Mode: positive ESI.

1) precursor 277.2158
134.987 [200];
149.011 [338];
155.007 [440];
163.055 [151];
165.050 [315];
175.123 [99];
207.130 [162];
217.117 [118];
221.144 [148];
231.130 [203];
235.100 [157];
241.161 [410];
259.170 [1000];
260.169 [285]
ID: The ion is C18H29O2+. This scan alone may not settle the call. Much of the strong signal is not assigned to this ion. Observed at 11.9 min.

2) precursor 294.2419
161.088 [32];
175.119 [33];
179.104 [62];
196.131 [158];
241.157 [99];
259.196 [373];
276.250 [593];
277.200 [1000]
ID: The ion is C18H32NO2+. This scan alone may not settle the call. Much of the strong signal is not assigned to this ion. Observed at 10.5 min.

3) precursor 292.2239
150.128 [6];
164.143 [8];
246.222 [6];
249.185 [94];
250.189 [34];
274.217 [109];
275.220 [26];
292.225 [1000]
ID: Best ion formula, uncertain: C16H31NNaO2+. This ion alone may not settle the call. Observed at 11.7 min.

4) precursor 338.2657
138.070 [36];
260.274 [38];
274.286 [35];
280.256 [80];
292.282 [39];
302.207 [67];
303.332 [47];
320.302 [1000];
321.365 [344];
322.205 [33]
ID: Best ion formula, uncertain: C18H37NNaO3+. This ion alone may not settle the call. Much of the strong signal is not assigned to this ion. Observed at 10.7 min.

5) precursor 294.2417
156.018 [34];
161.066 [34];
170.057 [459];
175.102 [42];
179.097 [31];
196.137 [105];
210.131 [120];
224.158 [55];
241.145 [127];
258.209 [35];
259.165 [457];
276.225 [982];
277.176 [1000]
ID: The ion is C18H32NO2+. This scan alone may not settle the call. Much of the strong signal is not assigned to this ion. Observed at 11.6 min.

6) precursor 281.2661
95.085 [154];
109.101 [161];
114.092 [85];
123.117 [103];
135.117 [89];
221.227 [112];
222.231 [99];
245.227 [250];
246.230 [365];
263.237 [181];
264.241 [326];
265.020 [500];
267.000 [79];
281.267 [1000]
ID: The ion is C18H34NO+. What was isolated is the M+1 isotope of that ion. Observed at 11.6 min.

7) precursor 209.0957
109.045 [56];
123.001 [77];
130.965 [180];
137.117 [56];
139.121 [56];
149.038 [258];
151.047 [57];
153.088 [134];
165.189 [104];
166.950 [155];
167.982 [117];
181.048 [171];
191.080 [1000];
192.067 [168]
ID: The ion is C15H13O+. This scan alone may not settle the call. Much of the strong signal is not assigned to this ion. Observed at 10.9 min.

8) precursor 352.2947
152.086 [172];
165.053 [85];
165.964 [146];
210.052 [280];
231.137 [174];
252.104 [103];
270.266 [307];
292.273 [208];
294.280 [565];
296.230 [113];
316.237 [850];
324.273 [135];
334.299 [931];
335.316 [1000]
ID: Best ion formula, uncertain: C20H38N3O2+. This scan alone may not settle the call. Much of the strong signal is not assigned to this ion. Observed at 10.8 min.

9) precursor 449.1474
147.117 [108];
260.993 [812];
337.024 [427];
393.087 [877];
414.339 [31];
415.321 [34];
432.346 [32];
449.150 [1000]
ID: Losses from the precursor: C4H8 to 393.087. Small ions: 147.117 C11H15+. Observed at 11.1 min.

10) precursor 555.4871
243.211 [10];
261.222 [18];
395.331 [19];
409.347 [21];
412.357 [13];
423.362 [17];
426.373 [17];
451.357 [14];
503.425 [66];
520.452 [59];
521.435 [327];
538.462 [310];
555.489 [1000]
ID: Best ion formula, uncertain: C36H63N2O2+. This scan alone may not settle the call. Observed at 11.3 min.

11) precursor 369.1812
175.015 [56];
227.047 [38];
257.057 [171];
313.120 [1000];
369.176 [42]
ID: Best ion formula, uncertain: C21H25N2O4+. Observed at 11.0 min.

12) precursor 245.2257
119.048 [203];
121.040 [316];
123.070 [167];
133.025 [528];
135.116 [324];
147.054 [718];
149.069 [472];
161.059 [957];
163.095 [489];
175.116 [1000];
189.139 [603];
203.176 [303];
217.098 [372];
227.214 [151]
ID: The ion is C18H29+. This scan alone may not settle the call. Much of the strong signal is not assigned to this ion. Observed at 11.7 min.

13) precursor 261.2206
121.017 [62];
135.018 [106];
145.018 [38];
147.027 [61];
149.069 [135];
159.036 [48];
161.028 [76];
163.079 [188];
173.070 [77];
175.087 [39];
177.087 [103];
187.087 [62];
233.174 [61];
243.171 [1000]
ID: Best ion formula, uncertain: C18H29O+. This scan alone may not settle the call. Much of the strong signal is not assigned to this ion. Observed at 11.0 min.

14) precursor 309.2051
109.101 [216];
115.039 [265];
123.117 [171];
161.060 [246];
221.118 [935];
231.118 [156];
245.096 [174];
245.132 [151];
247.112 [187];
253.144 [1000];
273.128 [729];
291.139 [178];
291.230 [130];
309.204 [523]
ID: Losses from the precursor: C4H8 to 253.144. Small ions: 123.117 C9H15+, 115.039 C5H7O3+, 109.101 C8H13+. Observed at 11.8 min.

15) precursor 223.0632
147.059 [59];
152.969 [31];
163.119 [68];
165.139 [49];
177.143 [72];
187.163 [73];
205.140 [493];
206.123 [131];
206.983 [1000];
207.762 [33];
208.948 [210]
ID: Likely siloxane background ion. This scan alone may not settle the call. Observed at 11.2 min.

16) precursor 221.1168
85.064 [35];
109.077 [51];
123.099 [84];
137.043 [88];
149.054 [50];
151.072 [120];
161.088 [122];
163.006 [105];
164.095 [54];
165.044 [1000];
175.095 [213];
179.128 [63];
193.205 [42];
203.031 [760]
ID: The ion is C13H17O3+. This scan alone may not settle the call. Much of the strong signal is not assigned to this ion. Observed at 11.5 min.

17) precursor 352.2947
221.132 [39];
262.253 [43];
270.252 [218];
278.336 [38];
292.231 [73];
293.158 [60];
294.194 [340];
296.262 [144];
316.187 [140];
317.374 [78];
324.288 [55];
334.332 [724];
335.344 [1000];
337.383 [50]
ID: Best ion formula, uncertain: C20H38N3O2+. This scan alone may not settle the call. Much of the strong signal is not assigned to this ion. Observed at 11.9 min.

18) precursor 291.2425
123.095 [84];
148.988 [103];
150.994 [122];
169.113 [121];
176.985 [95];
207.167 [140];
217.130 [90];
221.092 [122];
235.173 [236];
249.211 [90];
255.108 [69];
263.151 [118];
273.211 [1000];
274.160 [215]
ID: Best ion formula, uncertain: C18H31N2O+. This scan alone may not settle the call. Much of the strong signal is not assigned to this ion. Observed at 10.5 min.

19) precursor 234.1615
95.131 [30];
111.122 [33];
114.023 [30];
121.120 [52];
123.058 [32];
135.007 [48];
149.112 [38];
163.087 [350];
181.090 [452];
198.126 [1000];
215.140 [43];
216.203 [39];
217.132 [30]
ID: Best ion formula, uncertain: C12H25ClNO+. This scan alone may not settle the call. Much of the strong signal is not assigned to this ion. Observed at 10.9 min.

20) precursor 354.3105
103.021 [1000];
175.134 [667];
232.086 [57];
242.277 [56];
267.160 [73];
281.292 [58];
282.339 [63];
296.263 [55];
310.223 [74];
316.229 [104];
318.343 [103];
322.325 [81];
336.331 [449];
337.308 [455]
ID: Likely siloxane background ion. This scan alone may not settle the call. Observed at 10.9 min.

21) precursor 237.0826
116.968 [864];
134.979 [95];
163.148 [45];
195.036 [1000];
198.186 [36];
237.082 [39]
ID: Probably not a sample metabolite as such: calcium adduct ion, CaC8H21O3S+. Observed at 10.8 min.

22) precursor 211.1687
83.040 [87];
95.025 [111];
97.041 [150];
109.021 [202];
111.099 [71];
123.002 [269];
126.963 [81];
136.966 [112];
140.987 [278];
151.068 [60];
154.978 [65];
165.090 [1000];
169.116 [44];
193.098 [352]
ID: The ion is C13H23O2+. This scan alone may not settle the call. Much of the strong signal is not assigned to this ion. Observed at 10.3 min.

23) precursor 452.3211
101.096 [39];
107.070 [97] C4H11O3+;
111.044 [70] C6H7O2+;
145.122 [682] C8H17O2+ (piece *CCOCCOCCCC);
155.070 [665] C8H11O3+;
157.086 [206] C8H13O3+;
163.133 [1000] C8H19O3+ (piece *OCCOCCOCCCC);
173.081 [116] C8H13O4+;
217.107 [359] C10H17O5+;
255.159 [307];
261.133 [131];
273.170 [49];
317.196 [558]
ID: Likely Bis[2-(2-butoxyethoxy)ethyl] hexandioate, CCCCOCCOCCOC(=O)CCCCC(=O)OCCOCCOCCCC (C22H42O8, [M+NH4]+). Observed at 11.2 min.
Possible structures for C22H42O8 [M+NH4]+ (probability): Bis[2-(2-butoxyethoxy)ethyl] hexandioate, CCCCOCCOCCOC(=O)CCCCC(=O)OCCOCCOCCCC: 72%; bis[2-[2-(2-methylpropoxy)ethoxy]ethyl] hexanedioate, CC(C)COCCOCCOC(=O)CCCCC(=O)OCCOCCOCC(C)C: 7%; bis[2-(2-butoxyethoxy)ethyl] 3-methylpentanedioate, CCCCOCCOCCOC(=O)CC(C)CC(=O)OCCOCCOCCCC: 3%; other: 18%

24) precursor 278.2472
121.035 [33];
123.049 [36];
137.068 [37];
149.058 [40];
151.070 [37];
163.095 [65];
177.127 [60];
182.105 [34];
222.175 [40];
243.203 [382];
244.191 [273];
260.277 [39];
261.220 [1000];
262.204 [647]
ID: Best ion formula, uncertain: C18H32NO+. Much of the strong signal is not assigned to this ion. Observed at 11.1 min.

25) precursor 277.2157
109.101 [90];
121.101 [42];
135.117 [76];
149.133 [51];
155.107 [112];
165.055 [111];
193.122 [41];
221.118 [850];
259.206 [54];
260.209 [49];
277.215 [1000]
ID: Best ion formula, uncertain: C18H29O2+. Observed at 10.7 min.

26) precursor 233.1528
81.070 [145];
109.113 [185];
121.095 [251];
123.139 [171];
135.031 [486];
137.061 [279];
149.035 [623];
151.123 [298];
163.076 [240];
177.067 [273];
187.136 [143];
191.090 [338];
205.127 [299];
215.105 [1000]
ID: Best ion formula, uncertain: C15H21O2+. Much of the strong signal is not assigned to this ion. Observed at 11.0 min.

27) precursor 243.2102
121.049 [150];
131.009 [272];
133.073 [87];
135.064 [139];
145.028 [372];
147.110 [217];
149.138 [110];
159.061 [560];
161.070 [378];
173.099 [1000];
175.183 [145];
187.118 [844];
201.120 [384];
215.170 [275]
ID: The ion is C18H27+. This scan alone may not settle the call. Much of the strong signal is not assigned to this ion. Observed at 11.4 min.

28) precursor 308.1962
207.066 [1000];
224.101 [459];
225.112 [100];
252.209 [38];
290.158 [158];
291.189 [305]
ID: Best ion formula, uncertain: C16H26N3O3+. This scan alone may not settle the call. Observed at 10.6 min.

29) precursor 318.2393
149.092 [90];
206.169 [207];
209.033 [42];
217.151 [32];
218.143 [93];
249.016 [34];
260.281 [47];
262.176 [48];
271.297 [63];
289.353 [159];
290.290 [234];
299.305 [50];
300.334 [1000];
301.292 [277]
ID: Best ion formula, uncertain: C18H33NNaO2+. This ion alone may not settle the call. Observed at 10.8 min.

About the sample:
Sample origin: Homo sapiens
Acquired on: LTQ Orbitrap Velos
Study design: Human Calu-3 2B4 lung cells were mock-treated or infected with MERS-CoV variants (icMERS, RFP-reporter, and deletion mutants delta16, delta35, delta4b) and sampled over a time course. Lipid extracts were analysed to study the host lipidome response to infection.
Material: Calu-3 2B4 cells
Treatment: MERS-CoV delta4b mutant infection
Method: lipidomics, positive mode
Time: 18 hours
Title: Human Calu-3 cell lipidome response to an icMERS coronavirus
